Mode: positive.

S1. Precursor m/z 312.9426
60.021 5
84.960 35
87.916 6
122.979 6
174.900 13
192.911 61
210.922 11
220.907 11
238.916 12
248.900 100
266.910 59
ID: Reads as inorganic or metal-containing ion. tR 312 s.

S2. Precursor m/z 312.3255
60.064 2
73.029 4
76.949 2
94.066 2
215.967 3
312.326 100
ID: Ion formula probably C20H42NO+. tR 549 s.

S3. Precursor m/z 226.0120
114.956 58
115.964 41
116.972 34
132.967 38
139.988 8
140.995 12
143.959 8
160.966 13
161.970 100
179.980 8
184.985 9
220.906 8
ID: Reads as inorganic or metal-containing ion. tR 715 s.

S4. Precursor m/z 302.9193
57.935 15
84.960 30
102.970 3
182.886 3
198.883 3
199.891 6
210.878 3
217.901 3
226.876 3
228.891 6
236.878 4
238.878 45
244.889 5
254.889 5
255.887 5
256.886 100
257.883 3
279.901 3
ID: Reads as inorganic or metal-containing ion. tR 717 s.

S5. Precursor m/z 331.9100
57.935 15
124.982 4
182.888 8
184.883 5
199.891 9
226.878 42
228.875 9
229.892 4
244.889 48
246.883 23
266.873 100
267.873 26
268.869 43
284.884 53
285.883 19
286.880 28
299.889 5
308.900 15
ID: Reads as inorganic or metal-containing ion. tR 718 s.

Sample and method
Acquired on: Q Exactive
Study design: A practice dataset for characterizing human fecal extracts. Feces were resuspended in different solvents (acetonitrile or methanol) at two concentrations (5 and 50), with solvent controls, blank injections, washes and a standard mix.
Sample: run type: blank
Project: Fecal characterization test dataset
